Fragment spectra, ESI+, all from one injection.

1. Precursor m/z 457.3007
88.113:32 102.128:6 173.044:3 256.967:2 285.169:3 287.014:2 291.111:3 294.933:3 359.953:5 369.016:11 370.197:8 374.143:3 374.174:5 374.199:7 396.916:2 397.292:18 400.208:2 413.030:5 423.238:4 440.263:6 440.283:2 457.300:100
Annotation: By mass alone: 102.128 C6H16N+, 88.113 C5H14N+. Formula: undetermined. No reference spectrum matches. Observed at 1069 s.

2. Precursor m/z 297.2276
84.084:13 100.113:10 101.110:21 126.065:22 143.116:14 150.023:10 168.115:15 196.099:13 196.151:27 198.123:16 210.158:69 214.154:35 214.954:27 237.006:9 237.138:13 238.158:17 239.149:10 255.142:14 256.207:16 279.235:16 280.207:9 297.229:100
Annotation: By mass alone: 100.113 C6H14N+. Formula: undetermined. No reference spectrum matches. Observed at 1104 s.

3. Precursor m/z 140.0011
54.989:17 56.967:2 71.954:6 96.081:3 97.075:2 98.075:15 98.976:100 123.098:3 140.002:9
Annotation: Likely inorganic or metal-containing ion. Observed at 1067 s.

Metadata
Organism: Homo sapiens
Clinical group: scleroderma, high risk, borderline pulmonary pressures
Treatment: rest
Material: plasma
Method: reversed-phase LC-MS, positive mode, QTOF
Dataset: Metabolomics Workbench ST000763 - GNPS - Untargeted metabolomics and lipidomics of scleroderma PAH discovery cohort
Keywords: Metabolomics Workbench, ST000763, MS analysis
